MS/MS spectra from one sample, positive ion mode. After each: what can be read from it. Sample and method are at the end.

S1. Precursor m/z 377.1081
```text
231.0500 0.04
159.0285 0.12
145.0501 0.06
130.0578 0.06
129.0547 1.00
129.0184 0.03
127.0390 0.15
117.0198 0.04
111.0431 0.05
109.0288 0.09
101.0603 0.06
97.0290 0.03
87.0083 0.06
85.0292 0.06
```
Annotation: [M+H]+ of C15H20O11; a weak lead is Furaneol 4-(6-malonylglucoside), CC1=C(OC2OC(COC(=O)CC(=O)O)C(O)C(O)C2O)C(=O)C(C)O1 or something close to it. (p = 0.54). Elutes at 150 s.
Peak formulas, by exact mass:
- m/z 85.0292 C4H5O2+
- m/z 87.0083 C3H3O3+
- m/z 101.0603 C5H9O2+
- m/z 109.0288 C6H5O2+
- m/z 111.0431 C6H7O2+
- m/z 127.0390 C6H7O3+
- m/z 129.0547 C6H9O3+
- m/z 145.0501 C6H9O4+
- m/z 159.0285 C6H7O5+
Possible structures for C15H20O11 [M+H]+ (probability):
- Furaneol 4-(6-malonylglucoside), CC1=C(OC2OC(COC(=O)CC(=O)O)C(O)C(O)C2O)C(=O)C(C)O1, p=54%
- CC1=C(OC2OC(COC(=O)CC(=O)O)C(O)C(O)C2O)OC(C)C1=O, p=5%
- something else, p=41%

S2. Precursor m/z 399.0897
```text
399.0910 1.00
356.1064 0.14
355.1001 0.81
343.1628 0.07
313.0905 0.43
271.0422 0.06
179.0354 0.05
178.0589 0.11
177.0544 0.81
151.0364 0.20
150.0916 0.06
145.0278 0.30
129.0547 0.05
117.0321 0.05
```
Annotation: Tentative composition C15H20NaO11+. (p = 0.56). Elutes at 150 s.
Peak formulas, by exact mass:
- m/z 129.0547 C6H9O3+
- m/z 145.0278 C9H5O2+
- m/z 151.0364 C6H8NaO3+
- m/z 177.0544 C10H9O3+
- m/z 271.0422 C9H12NaO8+
- m/z 313.0905 C14H17O8+ (CH3NaO3 lost)
- m/z 355.1001 C14H20NaO9+ (CO2 lost)
- m/z 399.0910 precursor
Possible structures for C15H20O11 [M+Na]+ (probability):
- Furaneol 4-(6-malonylglucoside), CC1=C(OC2OC(COC(=O)CC(=O)O)C(O)C(O)C2O)C(=O)C(C)O1, p=34%
- CC1=C(OC2OC(COC(=O)CC(=O)O)C(O)C(O)C2O)OC(C)C1=O, p=4%
- something else, p=62%

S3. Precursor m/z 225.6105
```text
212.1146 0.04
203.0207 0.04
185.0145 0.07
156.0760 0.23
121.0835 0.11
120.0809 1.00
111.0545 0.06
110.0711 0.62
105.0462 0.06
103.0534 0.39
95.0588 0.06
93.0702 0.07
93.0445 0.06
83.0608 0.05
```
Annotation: No formula scored well. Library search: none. Elutes at 151 s.

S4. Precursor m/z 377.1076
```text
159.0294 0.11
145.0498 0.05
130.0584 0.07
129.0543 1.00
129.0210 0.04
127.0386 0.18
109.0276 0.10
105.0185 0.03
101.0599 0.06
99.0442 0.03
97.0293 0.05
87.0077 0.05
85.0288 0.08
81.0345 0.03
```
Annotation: [M+H]+ of C15H20O11; a weak lead is Furaneol 4-(6-malonylglucoside), CC1=C(OC2OC(COC(=O)CC(=O)O)C(O)C(O)C2O)C(=O)C(C)O1 or something close to it. (p = 0.54). Elutes at 152 s.
Peak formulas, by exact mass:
- m/z 85.0288 C4H5O2+
- m/z 87.0077 C3H3O3+
- m/z 101.0599 C5H9O2+
- m/z 109.0276 C6H5O2+
- m/z 127.0386 C6H7O3+
- m/z 129.0543 C6H9O3+
- m/z 145.0498 C6H9O4+
- m/z 159.0294 C6H7O5+
Possible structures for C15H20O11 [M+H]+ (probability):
- Furaneol 4-(6-malonylglucoside), CC1=C(OC2OC(COC(=O)CC(=O)O)C(O)C(O)C2O)C(=O)C(C)O1, p=54%
- CC1=C(OC2OC(COC(=O)CC(=O)O)C(O)C(O)C2O)OC(C)C1=O, p=5%
- something else, p=41%

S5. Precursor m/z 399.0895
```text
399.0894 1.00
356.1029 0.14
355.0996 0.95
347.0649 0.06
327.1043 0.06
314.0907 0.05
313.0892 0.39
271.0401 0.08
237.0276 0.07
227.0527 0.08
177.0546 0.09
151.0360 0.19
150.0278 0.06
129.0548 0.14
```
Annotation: [M+Na]+ of C15H20O11; a weak lead is Furaneol 4-(6-malonylglucoside), CC1=C(OC2OC(COC(=O)CC(=O)O)C(O)C(O)C2O)C(=O)C(C)O1 or something close to it. (p = 0.54). Elutes at 154 s.
Peak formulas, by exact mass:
- m/z 129.0548 C6H9O3+
- m/z 151.0360 C6H8NaO3+
- m/z 177.0546 C10H9O3+
- m/z 227.0527 C8H12NaO6+
- m/z 313.0892 C12H18NaO8+ (C3H2O3 lost)
- m/z 327.1043 C13H20NaO8+ (C2O3 lost)
- m/z 355.0996 C14H20NaO9+ (CO2 lost)
- m/z 399.0894 precursor
Possible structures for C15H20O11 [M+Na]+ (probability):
- Furaneol 4-(6-malonylglucoside), CC1=C(OC2OC(COC(=O)CC(=O)O)C(O)C(O)C2O)C(=O)C(C)O1, p=54%
- CC1=C(OC2OC(COC(=O)CC(=O)O)C(O)C(O)C2O)OC(C)C1=O, p=9%
- something else, p=37%

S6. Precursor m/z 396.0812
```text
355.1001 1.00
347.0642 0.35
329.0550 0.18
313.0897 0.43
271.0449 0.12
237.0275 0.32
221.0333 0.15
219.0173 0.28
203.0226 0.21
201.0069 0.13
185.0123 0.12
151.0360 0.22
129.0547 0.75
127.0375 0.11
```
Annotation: Small ions: 129.0547 C6H9O3+. No formula scored well. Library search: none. Elutes at 154 s.

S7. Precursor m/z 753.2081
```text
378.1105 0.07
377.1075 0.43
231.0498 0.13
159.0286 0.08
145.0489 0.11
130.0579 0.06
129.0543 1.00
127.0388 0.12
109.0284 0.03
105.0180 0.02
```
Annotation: Likely formula C15H20O11 ([2M+H]+, ion C30H41O22+). This ion alone may not settle the call. (p = 0.75). Elutes at 156 s.
Peak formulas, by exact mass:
- m/z 127.0388 C6H7O3+
- m/z 129.0543 C6H9O3+
- m/z 145.0489 C6H9O4+
- m/z 159.0286 C6H7O5+
- m/z 231.0498 C9H11O7+
- m/z 377.1075 C15H21O11+

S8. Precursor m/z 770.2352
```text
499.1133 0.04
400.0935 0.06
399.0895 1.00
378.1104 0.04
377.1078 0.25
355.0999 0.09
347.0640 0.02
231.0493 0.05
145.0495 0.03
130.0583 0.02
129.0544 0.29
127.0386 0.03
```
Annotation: Likely formula C15H20O11 ([2M+NH4]+, ion C30H44NO22+). This ion alone may not settle the call. (p = 0.80). Elutes at 158 s.
Peak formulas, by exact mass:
- m/z 129.0544 C6H9O3+
- m/z 231.0493 C9H11O7+
- m/z 377.1078 C15H21O11+

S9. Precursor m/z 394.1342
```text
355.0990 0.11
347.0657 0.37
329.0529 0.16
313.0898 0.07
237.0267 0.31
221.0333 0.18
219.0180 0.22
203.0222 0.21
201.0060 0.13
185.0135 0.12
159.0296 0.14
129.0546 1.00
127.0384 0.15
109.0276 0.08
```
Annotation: [M+NH4]+ of C15H20O11; a weak lead is Furaneol 4-(6-malonylglucoside), CC1=C(OC2OC(COC(=O)CC(=O)O)C(O)C(O)C2O)C(=O)C(C)O1 or something close to it. Elutes at 161 s.

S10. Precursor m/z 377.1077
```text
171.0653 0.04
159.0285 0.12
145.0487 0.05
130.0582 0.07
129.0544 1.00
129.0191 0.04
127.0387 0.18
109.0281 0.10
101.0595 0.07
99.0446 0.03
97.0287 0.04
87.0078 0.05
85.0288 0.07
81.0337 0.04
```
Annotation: [M+H]+ of C15H20O11; a weak lead is Furaneol 4-(6-malonylglucoside), CC1=C(OC2OC(COC(=O)CC(=O)O)C(O)C(O)C2O)C(=O)C(C)O1 or something close to it. (p = 0.54). Elutes at 163 s.
Peak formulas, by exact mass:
- m/z 81.0337 C5H5O+
- m/z 85.0288 C4H5O2+
- m/z 87.0078 C3H3O3+
- m/z 97.0287 C5H5O2+
- m/z 101.0595 C5H9O2+
- m/z 109.0281 C6H5O2+
- m/z 127.0387 C6H7O3+
- m/z 129.0544 C6H9O3+
- m/z 145.0487 C6H9O4+
- m/z 159.0285 C6H7O5+
Possible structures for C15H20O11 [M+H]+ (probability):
- Furaneol 4-(6-malonylglucoside), CC1=C(OC2OC(COC(=O)CC(=O)O)C(O)C(O)C2O)C(=O)C(C)O1, p=54%
- CC1=C(OC2OC(COC(=O)CC(=O)O)C(O)C(O)C2O)OC(C)C1=O, p=5%
- something else, p=41%

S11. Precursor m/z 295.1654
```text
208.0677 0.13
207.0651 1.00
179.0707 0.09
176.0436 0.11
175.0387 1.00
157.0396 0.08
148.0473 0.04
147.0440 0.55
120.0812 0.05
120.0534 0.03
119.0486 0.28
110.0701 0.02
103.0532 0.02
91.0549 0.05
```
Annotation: The ion is C15H23N2O4+. (p = 0.99). Elutes at 166 s.
Peak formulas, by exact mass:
- m/z 91.0549 C7H7+
- m/z 119.0486 C8H7O+
- m/z 120.0812 C8H10N+
- m/z 147.0440 C9H7O2+
- m/z 157.0396 C9H5N2O+
- m/z 179.0707 C10H11O3+
- m/z 207.0651 C11H11O4+ (C4H12N2 lost)

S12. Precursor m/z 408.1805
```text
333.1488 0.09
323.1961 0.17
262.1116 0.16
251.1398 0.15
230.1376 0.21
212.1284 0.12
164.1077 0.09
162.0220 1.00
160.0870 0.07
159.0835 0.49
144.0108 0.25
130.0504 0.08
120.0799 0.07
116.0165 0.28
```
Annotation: Likely formula C16H29N3O7S ([M+H]+, ion C16H30N3O7S+). (p = 0.73). Elutes at 175 s.
Peak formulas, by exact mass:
- m/z 116.0165 C4H6NOS+
- m/z 120.0799 C8H10N+
- m/z 130.0504 C5H8NO3+
- m/z 144.0108 C5H6NO2S+
- m/z 159.0835 C8H15OS+
- m/z 162.0220 C5H8NO3S+
- m/z 164.1077 C10H14NO+
- m/z 212.1284 C11H18NO3+
- m/z 230.1376 C11H20NO4+

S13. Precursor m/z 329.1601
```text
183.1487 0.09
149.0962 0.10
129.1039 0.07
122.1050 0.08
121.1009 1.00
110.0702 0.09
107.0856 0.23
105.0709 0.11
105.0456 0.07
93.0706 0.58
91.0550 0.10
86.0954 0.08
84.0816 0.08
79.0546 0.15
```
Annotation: Likely formula C16H24O7 ([M+H]+, ion C16H25O7+). This scan alone may not settle the call. (p = 0.75). Elutes at 175 s.
Peak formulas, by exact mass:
- m/z 79.0546 C6H7+
- m/z 91.0550 C7H7+
- m/z 93.0706 C7H9+
- m/z 107.0856 C8H11+
- m/z 121.1009 C9H13+
- m/z 149.0962 C10H13O+

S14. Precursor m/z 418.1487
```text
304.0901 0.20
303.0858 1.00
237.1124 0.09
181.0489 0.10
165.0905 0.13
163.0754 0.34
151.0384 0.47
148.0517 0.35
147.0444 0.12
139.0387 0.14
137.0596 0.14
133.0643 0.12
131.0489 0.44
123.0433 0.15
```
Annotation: Small ions: 151.0384 C8H7O3+, 139.0387 C7H7O3+, 137.0596 C8H9O2+, 133.0643 C9H9O+. No formula scored well. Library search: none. Elutes at 177 s.

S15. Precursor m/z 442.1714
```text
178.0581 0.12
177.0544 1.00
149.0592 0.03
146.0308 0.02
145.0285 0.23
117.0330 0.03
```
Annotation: Tentative composition C20H28NO10+. (p = 0.87). Elutes at 183 s.
Peak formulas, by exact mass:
- m/z 145.0285 C9H5O2+
- m/z 177.0544 C10H9O3+

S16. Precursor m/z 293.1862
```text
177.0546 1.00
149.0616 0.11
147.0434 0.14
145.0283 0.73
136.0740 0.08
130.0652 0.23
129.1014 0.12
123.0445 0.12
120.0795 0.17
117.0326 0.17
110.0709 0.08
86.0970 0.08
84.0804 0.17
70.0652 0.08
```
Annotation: Tentative composition C16H25N2O3+. (p = 0.56). Elutes at 190 s.
Peak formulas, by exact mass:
- m/z 70.0652 C4H8N+
- m/z 84.0804 C5H10N+
- m/z 86.0970 C5H12N+
- m/z 117.0326 C8H5O+
- m/z 123.0445 C7H7O2+
- m/z 129.1014 C6H13N2O+
- m/z 130.0652 C9H8N+
- m/z 145.0283 C9H5O2+
- m/z 147.0434 C9H7O2+
- m/z 177.0546 C10H9O3+

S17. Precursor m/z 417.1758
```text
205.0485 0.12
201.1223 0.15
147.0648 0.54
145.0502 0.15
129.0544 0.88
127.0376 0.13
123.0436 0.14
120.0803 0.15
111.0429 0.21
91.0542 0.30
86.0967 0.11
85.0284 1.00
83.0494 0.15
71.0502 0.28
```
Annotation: Small ions: 147.0648 C6H11O4+, 129.0544 C6H9O3+, 123.0436 C7H7O2+, 120.0803 C8H10N+, 91.0542 C7H7+, 86.0967 C5H12N+, 85.0284 C4H5O2+, 83.0494 C5H7O+. Commonly read as 91.0542 (benzyl or tropylium), though other structures fit. No formula scored well. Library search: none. Elutes at 196 s.

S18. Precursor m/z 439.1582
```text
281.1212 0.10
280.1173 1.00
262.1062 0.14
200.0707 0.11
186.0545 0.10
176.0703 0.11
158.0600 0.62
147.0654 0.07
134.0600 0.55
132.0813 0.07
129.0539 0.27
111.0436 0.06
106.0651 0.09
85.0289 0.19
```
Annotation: Small ions: 147.0654 C6H11O4+, 111.0436 C6H7O2+, 106.0651 C7H8N+. No formula scored well. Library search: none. Elutes at 196 s.

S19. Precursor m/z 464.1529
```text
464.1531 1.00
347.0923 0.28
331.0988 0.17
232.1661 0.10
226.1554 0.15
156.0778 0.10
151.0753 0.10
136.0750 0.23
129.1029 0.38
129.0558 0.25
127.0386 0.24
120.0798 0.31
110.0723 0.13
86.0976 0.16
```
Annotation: The ion is C20H27NNaO10+. This ion alone may not settle the call. Elutes at 200 s.

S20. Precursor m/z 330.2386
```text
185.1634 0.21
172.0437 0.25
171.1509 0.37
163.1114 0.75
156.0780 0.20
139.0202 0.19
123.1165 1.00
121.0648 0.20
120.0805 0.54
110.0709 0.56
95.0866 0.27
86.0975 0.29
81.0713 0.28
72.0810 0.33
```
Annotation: Likely formula C16H31N3O4 ([M+H]+, ion C16H32N3O4+). This scan alone may not settle the call. (p = 0.92). Elutes at 201 s.
Peak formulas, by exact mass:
- m/z 72.0810 C4H10N+
- m/z 110.0709 C5H8N3+
- m/z 120.0805 C8H10N+
- m/z 121.0648 C8H9O+
- m/z 123.1165 C9H15+
- m/z 163.1114 C11H15O+
Possible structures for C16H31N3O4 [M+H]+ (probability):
- Leu-Val-Val, CC(C)CC(N)C(=O)NC(C(=O)NC(C(=O)O)C(C)C)C(C)C, p=10%
- something else, p=90%

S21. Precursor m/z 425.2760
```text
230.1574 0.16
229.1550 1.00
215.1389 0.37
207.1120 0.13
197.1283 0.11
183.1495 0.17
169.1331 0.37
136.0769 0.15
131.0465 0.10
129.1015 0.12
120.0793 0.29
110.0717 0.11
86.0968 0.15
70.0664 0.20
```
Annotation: Likely formula C21H36N4O5 ([M+H]+, ion C21H37N4O5+). This scan alone may not settle the call. (p = 0.83). Elutes at 211 s.
Peak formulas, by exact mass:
- m/z 86.0968 C5H12N+
- m/z 110.0717 C5H8N3+
- m/z 129.1015 C6H13N2O+
- m/z 169.1331 C9H17N2O+
- m/z 183.1495 C10H19N2O+
- m/z 197.1283 C10H17N2O2+
- m/z 207.1120 C11H15N2O2+
- m/z 215.1389 C10H19N2O3+
- m/z 229.1550 C11H21N2O3+
Possible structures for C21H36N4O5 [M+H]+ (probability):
- CC(C)CC(N)C(=O)N1CCCC1C(=O)NC(C(=O)N1CCCC1C(=O)O)C(C)C (in silico), p=12%
- CCC(C)C(N)C(=O)N1CCCC1C(=O)NC(C(=O)N1CCCC1C(=O)O)C(C)C (in silico), p=4%
- something else, p=84%

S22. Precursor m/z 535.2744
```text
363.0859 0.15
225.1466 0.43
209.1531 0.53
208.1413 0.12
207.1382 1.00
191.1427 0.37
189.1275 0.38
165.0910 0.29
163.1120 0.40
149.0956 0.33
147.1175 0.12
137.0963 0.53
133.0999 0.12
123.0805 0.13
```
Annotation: Tentative composition C25H43O12+. (p = 0.78). Elutes at 218 s.
Peak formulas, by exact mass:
- m/z 123.0805 C8H11O+
- m/z 137.0963 C9H13O+
- m/z 147.1175 C11H15+
- m/z 149.0956 C10H13O+
- m/z 163.1120 C11H15O+
- m/z 165.0910 C10H13O2+
- m/z 189.1275 C13H17O+
- m/z 191.1427 C13H19O+
- m/z 207.1382 C13H19O2+
- m/z 209.1531 C13H21O2+
Possible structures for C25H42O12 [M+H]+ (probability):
- 7,8-Dihydrovomifoliol 9-[rhamnosyl-(1->6)-glucoside], CC1=CC(=O)CC(C)(C)C1(O)CCC(C)OC1OC(COC2OC(C)C(O)C(O)C2O)C(O)C(O)C1O, p=6%
- CC1=CC(=O)C(O)C(C)(C)C1CCC(C)OC1OC(COC2OC(C)C(O)C(O)C2O)C(O)C(O)C1O, p=6%
- something else, p=88%

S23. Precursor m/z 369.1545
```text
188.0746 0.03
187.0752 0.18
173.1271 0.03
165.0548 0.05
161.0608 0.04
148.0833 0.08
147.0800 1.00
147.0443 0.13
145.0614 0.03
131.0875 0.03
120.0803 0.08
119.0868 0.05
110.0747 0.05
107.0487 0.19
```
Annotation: Small ions: 147.0800 C10H11O+, 120.0803 C8H10N+, 107.0487 C7H7O+. No formula scored well. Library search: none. Elutes at 222 s.

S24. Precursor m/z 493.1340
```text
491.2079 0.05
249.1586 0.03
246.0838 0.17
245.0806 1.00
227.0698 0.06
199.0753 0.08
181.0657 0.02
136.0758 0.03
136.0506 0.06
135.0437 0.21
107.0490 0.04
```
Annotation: Tentative composition C23H25O12+. (p = 0.89). Elutes at 223 s.
Peak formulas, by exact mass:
- m/z 135.0437 C8H7O2+
- m/z 199.0753 C13H11O2+
- m/z 227.0698 C14H11O3+
- m/z 245.0806 C14H13O4+

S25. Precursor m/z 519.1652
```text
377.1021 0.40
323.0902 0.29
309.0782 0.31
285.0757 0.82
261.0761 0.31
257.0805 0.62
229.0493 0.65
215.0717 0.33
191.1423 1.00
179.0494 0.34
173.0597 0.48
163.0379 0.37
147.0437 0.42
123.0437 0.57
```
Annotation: Small ions: 123.0437 C7H7O2+. No formula scored well. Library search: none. Elutes at 225 s.

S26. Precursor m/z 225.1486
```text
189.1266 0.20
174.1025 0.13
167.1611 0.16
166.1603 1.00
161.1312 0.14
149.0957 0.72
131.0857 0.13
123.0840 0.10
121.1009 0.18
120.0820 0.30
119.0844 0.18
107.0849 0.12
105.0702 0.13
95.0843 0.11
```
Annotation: Precursor loses 2 H2O to 189.1266. Small ions: 149.0957 C10H13O+, 121.1009 C9H13+, 105.0702 C8H9+. No formula scored well. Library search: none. Elutes at 226 s.

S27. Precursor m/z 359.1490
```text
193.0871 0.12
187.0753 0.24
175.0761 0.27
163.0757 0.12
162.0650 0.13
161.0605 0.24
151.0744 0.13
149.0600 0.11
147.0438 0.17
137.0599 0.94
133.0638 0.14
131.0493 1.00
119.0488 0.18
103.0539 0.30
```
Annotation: Tentatively COc1cc(C(O)C(CO)Oc2ccc(C=CCO)cc2OC)ccc1O (C20H24O7, [M+H-H2O]+). (p = 0.56). Elutes at 228 s.
Peak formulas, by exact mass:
- m/z 103.0539 C8H7+
- m/z 119.0488 C8H7O+
- m/z 131.0493 C9H7O+
- m/z 133.0638 C9H9O+
- m/z 137.0599 C8H9O2+
- m/z 147.0438 C9H7O2+
- m/z 149.0600 C9H9O2+
- m/z 151.0744 C9H11O2+
- m/z 163.0757 C10H11O2+
- m/z 175.0761 C11H11O2+
- m/z 187.0753 C12H11O2+
Possible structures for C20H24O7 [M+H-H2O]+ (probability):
- COc1cc(C(O)C(CO)Oc2ccc(C=CCO)cc2OC)ccc1O, p=56%
- something else, p=44%

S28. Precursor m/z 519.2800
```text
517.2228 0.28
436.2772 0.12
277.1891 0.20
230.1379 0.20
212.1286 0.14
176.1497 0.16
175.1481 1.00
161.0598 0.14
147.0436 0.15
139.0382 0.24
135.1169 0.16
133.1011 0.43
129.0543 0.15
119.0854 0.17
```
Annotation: Tentative composition C25H43O11+. (p = 0.54). Elutes at 234 s.
Peak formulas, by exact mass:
- m/z 119.0854 C9H11+
- m/z 129.0543 C6H9O3+
- m/z 133.1011 C10H13+
- m/z 135.1169 C10H15+
- m/z 139.0382 C7H7O3+
- m/z 147.0436 C9H7O2+
- m/z 161.0598 C10H9O2+
- m/z 175.1481 C13H19+

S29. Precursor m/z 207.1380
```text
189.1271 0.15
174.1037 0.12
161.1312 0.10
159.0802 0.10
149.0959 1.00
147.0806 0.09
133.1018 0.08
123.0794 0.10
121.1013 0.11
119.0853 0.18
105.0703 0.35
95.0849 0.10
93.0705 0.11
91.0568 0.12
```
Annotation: Likely formula C13H18O2 ([M+H]+, ion C13H19O2+). (p = 0.82). Elutes at 237 s.
Peak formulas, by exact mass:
- m/z 93.0705 C7H9+
- m/z 95.0849 C7H11+
- m/z 105.0703 C8H9+
- m/z 119.0853 C9H11+ (C4H8O2 lost)
- m/z 121.1013 C9H13+ (C4H6O2 lost)
- m/z 123.0794 C8H11O+ (C5H8O lost)
- m/z 133.1018 C10H13+ (C3H6O2 lost)
- m/z 147.0806 C10H11O+ (C3H8O lost)
- m/z 149.0959 C10H13O+ (C3H6O lost)
- m/z 159.0802 C11H11O+ (C2H8O lost)
- m/z 174.1037 C12H14O+•
- m/z 189.1271 C13H17O+ (H2O lost)

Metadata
Source given for the study: food metagenome
Acquired on: maXis
Material: Frederick (purple) passion fruit
Method: dilution 1x
Data set: GFOP - subsets - Qemistree
